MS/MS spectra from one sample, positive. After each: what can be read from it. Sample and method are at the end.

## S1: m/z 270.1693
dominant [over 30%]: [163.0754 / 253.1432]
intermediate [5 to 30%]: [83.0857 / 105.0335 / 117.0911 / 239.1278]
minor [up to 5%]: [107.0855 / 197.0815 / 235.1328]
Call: Likely formula C14H20O4 ([M+NH4]+, ion C14H24NO4+). Retention 208 s.
Peaks:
  83.0857 C6H11+
  105.0335 C7H5O+
  107.0855 C8H11+
  117.0911 C6H13O2+
  239.1278 C13H19O4+ loss of CH5N
  253.1432 C14H21O4+ loss of NH3

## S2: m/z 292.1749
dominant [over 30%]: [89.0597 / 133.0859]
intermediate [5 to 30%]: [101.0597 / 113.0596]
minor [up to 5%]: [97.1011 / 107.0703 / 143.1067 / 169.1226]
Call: Ion formula probably C13H26NO6+. Retention 215 s.
Peaks:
  89.0597 C4H9O2+
  97.1011 C7H13+
  101.0597 C5H9O2+
  113.0596 C6H9O2+
  133.0859 C6H13O3+

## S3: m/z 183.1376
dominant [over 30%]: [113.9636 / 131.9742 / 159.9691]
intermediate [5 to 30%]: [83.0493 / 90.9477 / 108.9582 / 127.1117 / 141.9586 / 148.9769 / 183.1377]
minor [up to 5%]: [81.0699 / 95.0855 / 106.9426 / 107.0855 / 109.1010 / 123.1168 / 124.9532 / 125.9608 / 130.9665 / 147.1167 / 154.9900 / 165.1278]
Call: Likely formula C11H18O2 ([M+H]+, ion C11H19O2+). Some main peaks are unassigned, so the spectrum may be mixed. Retention 215 s.

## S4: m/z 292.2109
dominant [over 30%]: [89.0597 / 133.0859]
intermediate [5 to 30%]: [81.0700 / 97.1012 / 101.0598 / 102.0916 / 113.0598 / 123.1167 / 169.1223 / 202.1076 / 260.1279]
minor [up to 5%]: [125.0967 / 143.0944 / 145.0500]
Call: Ion formula probably C14H30NO5+. Retention 216 s.
Peaks:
  81.0700 C6H9+
  89.0597 C4H9O2+
  97.1012 C7H13+
  101.0598 C5H9O2+
  113.0598 C6H9O2+
  123.1167 C9H15+
  133.0859 C6H13O3+

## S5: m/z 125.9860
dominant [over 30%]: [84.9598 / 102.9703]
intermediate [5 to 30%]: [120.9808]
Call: Reads as calcium adduct ion (CaC3H4NO2+). Retention 216 s.

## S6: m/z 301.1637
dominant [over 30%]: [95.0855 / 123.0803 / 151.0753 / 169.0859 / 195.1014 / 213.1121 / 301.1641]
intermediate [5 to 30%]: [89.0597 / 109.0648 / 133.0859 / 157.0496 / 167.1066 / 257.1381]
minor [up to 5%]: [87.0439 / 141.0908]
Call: Ion formula probably C15H25O6+. This ion alone may not settle the call. Retention 217 s.
Peaks:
  89.0597 C4H9O2+
  95.0855 C7H11+
  109.0648 C7H9O+
  123.0803 C8H11O+
  133.0859 C6H13O3+
  151.0753 C9H11O2+
  157.0496 C7H9O4+
  167.1066 C10H15O2+
  169.0859 C9H13O3+
  195.1014 C11H15O3+
  213.1121 C11H17O4+ loss of C4H8O2
  257.1381 C13H21O5+ loss of C2H4O
  301.1641 C15H25O6+ precursor

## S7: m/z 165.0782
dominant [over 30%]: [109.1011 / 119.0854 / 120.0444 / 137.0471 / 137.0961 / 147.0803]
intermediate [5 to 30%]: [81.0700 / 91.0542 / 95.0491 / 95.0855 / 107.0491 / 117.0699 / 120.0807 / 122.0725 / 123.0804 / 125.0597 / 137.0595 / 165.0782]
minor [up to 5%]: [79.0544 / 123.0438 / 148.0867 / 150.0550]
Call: Precursor loses C2H4 to 137.0471. By mass alone: 120.0807 C8H10N+, 119.0854 C9H11+, 117.0699 C9H9+, 95.0855 C7H11+, 91.0542 C7H7+. Formula: undetermined. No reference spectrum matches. Retention 222 s.

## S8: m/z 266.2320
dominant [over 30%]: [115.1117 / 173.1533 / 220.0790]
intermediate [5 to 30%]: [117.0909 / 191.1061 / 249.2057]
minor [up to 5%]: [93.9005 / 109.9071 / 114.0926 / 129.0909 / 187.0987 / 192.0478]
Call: Likely formula C13H28O4 ([M+NH4]+, ion C13H32NO4+). Retention 226 s.

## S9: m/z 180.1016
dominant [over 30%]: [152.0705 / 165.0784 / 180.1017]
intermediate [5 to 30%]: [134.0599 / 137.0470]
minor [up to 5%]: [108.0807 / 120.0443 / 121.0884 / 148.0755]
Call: [M+H]+ of C10H13NO2; best candidate, uncertain: ethyl 4-(methylamino)benzoate, CCOC(=O)c1ccc(NC)cc1. Retention 230 s.
Possible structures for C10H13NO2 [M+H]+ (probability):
  0.62 ethyl 4-(methylamino)benzoate, CCOC(=O)c1ccc(NC)cc1
  0.04 methyl 4-(dimethylamino)benzoate, COC(=O)c1ccc(N(C)C)cc1
  0.34 not listed
Peaks:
  120.0443 C7H6NO+ loss of C3H8O
  134.0599 C8H8NO+ loss of C2H6O
  137.0470 C7H7NO2+•
  152.0705 C8H10NO2+ loss of C2H4
  165.0784 C9H11NO2+•
  180.1017 C10H14NO2+ precursor

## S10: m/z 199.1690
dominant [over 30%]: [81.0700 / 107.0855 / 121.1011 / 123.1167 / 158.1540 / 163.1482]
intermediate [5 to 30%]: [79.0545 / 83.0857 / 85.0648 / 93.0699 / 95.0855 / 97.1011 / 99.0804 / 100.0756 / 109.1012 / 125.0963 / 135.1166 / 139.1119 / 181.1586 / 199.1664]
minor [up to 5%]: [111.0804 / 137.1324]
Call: Likely formula C12H22O2 ([M+H]+, ion C12H23O2+). Retention 232 s.
Peaks:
  79.0545 C6H7+
  81.0700 C6H9+
  83.0857 C6H11+
  85.0648 C5H9O+
  93.0699 C7H9+
  95.0855 C7H11+
  97.1011 C7H13+
  99.0804 C6H11O+
  107.0855 C8H11+ loss of C4H12O2
  109.1012 C8H13+ loss of C4H10O2
  121.1011 C9H13+ loss of C3H10O2
  123.1167 C9H15+ loss of C3H8O2
  125.0963 C8H13O+ loss of C4H10O
  135.1166 C10H15+ loss of C2H8O2
  139.1119 C9H15O+ loss of C3H8O
  163.1482 C12H19+ loss of 2 H2O
  181.1586 C12H21O+ loss of H2O

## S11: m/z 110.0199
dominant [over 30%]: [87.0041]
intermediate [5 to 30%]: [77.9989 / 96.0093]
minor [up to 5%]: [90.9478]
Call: Reads as magnesium adduct ion (MgC2H4N3O+). Retention 234 s.

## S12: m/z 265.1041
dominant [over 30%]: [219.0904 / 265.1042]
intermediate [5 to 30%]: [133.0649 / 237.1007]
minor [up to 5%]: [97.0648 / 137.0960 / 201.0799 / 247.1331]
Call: Composition C12H18NaO5+; not identified further. This ion alone may not settle the call. Retention 235 s.

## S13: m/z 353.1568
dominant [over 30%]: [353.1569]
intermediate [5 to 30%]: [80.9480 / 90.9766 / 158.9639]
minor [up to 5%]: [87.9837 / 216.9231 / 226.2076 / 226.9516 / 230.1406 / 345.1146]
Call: Ion formula probably C16H26NaO7+. This ion alone may not settle the call. Retention 238 s.

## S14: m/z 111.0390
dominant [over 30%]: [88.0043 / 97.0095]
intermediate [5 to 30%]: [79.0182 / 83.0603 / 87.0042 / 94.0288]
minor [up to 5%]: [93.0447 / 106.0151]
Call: Formula: undetermined. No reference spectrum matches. Retention 244 s.

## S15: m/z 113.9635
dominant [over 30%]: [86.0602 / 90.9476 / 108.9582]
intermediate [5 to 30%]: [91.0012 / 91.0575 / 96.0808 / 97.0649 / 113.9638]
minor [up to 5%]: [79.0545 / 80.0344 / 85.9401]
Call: Formula: undetermined. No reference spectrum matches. Retention 245 s.

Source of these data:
Sample origin: Homo sapiens
Mass spectrometer: Q Exactive
Clinical group: no disease reported
Material: tooth powder
Extract: methanol-water (1:1)
Method: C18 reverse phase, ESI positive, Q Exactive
Project: phase2 1000 teeth
